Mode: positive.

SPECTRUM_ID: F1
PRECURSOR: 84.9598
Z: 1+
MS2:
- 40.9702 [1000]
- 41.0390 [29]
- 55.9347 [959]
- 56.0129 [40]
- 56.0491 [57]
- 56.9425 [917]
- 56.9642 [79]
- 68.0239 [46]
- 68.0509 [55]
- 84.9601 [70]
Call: Likely inorganic or metal-containing ion. Confidence 0.80.

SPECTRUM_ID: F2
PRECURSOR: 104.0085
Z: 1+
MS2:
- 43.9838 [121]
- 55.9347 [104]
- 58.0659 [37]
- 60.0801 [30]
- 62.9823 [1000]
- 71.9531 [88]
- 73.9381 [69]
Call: Likely inorganic or metal-containing ion. Confidence 0.80.

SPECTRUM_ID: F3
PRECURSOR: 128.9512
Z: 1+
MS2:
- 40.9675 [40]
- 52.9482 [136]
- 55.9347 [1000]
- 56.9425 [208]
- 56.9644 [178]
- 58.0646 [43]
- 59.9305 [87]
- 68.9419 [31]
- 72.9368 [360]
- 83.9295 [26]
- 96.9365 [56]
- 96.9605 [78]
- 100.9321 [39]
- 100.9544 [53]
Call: Likely inorganic or metal-containing ion. Confidence 0.80.

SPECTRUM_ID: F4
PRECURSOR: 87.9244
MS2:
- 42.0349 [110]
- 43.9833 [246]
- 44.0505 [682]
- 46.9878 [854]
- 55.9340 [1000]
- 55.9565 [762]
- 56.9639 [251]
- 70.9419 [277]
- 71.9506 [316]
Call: Likely inorganic or metal-containing ion. Confidence 0.80.

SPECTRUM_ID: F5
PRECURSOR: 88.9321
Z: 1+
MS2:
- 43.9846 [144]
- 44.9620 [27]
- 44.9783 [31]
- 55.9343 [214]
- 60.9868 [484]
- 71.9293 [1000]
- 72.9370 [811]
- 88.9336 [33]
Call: Likely inorganic or metal-containing ion. Confidence 0.80.

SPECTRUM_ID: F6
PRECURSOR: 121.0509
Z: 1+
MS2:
- 43.0299 [12]
- 44.9924 [11]
- 52.0182 [57] (C3H2N+)
- 53.9397 [11]
- 60.9866 [76]
- 67.0293 [123] (C3H3N2+)
- 70.9425 [16]
- 79.9421 [44]
- 94.0400 [523] (C4H4N3+)
- 121.0505 [1000] (C5H5N4+ (precursor))
Call: [M+H]+ of C5H4N4, probably Purine, c1ncc2nc[nH]c2n1. Likely class: Diazines. Confidence 0.80.
Chance of each structure for C5H4N4 [M+H]+: Purine, c1ncc2nc[nH]c2n1, p=0.80; 4-aminopyrimidine-5-carbonitrile, N#Cc1cncnc1N, p=0.04; 1H-pyrrolo[2,3-d]imidazol-5-imine, N=C1C=c2[nH]cnc2=N1, p=0.03; none of these, p=0.13

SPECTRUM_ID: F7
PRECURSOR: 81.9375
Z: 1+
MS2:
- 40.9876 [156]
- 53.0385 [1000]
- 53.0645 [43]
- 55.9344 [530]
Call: Likely inorganic or metal-containing ion. A better scan would help confirm this. Confidence 0.78.

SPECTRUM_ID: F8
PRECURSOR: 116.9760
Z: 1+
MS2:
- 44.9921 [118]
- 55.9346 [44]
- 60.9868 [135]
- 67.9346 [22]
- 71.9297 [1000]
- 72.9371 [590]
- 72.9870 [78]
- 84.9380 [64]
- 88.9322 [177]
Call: Likely inorganic or metal-containing ion. Confidence 0.80.

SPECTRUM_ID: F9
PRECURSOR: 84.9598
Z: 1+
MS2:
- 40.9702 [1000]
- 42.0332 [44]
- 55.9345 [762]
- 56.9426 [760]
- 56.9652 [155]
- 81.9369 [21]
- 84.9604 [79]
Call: Likely inorganic or metal-containing ion. Confidence 0.80.

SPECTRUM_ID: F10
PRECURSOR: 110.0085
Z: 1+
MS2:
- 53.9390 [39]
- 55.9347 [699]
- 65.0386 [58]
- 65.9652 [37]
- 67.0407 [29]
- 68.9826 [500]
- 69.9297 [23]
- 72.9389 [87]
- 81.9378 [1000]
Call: Likely inorganic or metal-containing ion. Confidence 0.80.

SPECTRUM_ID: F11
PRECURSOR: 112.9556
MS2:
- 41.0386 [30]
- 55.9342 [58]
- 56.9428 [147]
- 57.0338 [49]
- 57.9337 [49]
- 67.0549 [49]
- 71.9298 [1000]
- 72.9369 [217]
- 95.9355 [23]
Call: Likely inorganic or metal-containing ion. Confidence 0.80.

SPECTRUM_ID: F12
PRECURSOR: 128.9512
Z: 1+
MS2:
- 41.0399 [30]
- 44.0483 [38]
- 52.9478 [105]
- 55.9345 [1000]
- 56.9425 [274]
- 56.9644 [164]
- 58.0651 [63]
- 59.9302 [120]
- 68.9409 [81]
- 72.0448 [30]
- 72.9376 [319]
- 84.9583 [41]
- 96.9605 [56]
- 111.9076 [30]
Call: Likely inorganic or metal-containing ion. Confidence 0.80.

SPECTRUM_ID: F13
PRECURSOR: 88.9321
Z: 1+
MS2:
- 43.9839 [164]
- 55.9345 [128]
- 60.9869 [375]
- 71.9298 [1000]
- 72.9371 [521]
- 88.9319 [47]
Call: Likely inorganic or metal-containing ion. Confidence 0.80.

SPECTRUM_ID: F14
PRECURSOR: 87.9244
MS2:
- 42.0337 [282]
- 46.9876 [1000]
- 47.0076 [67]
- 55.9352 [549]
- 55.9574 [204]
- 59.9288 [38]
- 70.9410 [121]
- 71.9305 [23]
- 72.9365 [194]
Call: Likely inorganic or metal-containing ion. Confidence 0.80.

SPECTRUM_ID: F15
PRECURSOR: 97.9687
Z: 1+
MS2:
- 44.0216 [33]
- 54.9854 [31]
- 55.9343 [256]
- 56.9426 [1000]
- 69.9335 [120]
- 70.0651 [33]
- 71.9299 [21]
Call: Likely inorganic or metal-containing ion. Confidence 0.80.

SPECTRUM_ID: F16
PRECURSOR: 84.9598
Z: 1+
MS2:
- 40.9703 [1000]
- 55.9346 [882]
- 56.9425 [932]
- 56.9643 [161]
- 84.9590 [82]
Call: Likely inorganic or metal-containing ion. Confidence 0.80.

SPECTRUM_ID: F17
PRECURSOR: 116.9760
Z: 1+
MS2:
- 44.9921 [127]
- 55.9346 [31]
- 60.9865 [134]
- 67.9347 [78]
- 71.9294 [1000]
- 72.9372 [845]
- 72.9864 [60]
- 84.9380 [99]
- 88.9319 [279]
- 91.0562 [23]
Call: Likely inorganic or metal-containing ion. Confidence 0.80.

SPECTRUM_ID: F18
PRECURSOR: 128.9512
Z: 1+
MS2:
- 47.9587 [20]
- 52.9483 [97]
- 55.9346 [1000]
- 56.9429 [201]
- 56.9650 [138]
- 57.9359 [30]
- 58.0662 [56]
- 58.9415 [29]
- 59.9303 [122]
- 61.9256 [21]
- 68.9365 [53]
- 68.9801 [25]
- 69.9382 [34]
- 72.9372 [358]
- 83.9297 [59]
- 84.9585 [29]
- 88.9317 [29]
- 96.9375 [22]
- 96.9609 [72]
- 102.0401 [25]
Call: Likely inorganic or metal-containing ion. Confidence 0.80.

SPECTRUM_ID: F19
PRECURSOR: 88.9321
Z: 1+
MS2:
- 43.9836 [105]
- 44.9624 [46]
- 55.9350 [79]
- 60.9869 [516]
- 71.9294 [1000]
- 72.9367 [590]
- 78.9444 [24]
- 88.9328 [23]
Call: Likely inorganic or metal-containing ion. Confidence 0.80.

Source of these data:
Species: Homo sapiens
Acquired on: 6545 Q-TOF LC/MS
Sample metadata: dose: 10 uL injection
Data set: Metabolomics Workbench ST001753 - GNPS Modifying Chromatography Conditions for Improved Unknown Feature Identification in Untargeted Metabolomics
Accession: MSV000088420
